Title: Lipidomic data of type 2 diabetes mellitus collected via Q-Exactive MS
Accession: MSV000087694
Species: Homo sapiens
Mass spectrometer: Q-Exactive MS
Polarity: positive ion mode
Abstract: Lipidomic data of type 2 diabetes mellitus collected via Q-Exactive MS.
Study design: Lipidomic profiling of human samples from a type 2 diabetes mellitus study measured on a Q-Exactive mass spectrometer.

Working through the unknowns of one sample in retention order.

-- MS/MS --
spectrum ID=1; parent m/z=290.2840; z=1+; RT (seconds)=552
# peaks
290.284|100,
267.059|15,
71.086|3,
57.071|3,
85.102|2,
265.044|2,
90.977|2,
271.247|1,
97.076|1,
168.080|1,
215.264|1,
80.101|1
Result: By mass alone: 85.102 C6H13+, 71.086 C5H11+, 57.071 C4H9+. No confident formula. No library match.

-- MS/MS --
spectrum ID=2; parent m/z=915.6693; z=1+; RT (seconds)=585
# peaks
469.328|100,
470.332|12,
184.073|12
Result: Best ion formula, uncertain: C56H92NaO8+.

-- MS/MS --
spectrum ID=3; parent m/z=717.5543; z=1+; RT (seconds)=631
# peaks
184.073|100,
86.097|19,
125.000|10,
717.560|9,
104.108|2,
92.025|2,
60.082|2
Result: Best ion formula, uncertain: C39H78N2O7P+.
Fragment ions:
m/z 717.560 C39H78N2O7P+ precursor
m/z 184.073 C5H15NO4P+
m/z 125.000 C2H6O4P+
m/z 86.097 C5H12N+

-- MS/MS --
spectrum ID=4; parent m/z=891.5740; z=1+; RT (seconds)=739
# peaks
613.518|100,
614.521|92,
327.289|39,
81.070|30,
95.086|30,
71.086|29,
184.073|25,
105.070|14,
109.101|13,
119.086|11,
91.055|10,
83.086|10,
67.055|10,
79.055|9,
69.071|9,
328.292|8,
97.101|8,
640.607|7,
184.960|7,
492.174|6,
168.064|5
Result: By mass alone: 119.086 C9H11+, 109.101 C8H13+, 105.070 C8H9+, 97.101 C7H13+, 95.086 C7H11+, 91.055 C7H7+, 83.086 C6H11+, 81.070 C6H9+, 79.055 C6H7+, 71.086 C5H11+, 69.071 C5H9+. No confident formula. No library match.

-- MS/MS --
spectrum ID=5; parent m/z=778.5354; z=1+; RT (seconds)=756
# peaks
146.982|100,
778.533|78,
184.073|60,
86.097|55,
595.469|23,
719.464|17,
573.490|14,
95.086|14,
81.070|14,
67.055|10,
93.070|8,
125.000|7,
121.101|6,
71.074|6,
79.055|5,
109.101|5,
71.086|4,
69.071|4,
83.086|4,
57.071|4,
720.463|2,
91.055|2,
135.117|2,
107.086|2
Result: Precursor loses C3H9N to 719.464. By mass alone: 121.101 C9H13+, 95.086 C7H11+, 93.070 C7H9+, 86.097 C5H12N+, 81.070 C6H9+, 79.055 C6H7+, 67.055 C5H7+. No confident formula. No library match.

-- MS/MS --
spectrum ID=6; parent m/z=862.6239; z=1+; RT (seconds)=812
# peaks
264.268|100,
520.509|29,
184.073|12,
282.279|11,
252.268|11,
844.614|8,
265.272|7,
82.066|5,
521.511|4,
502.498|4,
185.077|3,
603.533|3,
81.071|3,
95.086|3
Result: Ion formula C46H88NO13+; adduct and structure open.

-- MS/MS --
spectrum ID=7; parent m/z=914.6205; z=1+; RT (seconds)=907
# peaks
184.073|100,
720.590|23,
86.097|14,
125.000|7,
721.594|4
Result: Best ion formula, uncertain: C51H90NNaO9P+. This ion alone may not settle the call. Confidence 0.56.
Fragment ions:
m/z 86.097 C5H12N+

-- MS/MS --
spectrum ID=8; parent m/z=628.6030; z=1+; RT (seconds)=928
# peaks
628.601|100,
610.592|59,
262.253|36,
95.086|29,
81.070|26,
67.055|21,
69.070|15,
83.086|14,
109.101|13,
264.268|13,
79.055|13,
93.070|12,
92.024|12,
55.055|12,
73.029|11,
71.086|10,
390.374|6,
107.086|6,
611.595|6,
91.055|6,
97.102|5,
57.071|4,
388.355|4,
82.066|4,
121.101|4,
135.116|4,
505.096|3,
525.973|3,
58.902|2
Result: By mass alone: 121.101 C9H13+, 109.101 C8H13+, 107.086 C8H11+, 97.102 C7H13+, 95.086 C7H11+, 93.070 C7H9+, 92.024 C4H2N3+, 91.055 C7H7+, 83.086 C6H11+, 82.066 C5H8N+, 81.070 C6H9+, 79.055 C6H7+, 73.029 C3H5O2+, 71.086 C5H11+, 69.070 C5H9+, 67.055 C5H7+. No confident formula. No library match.
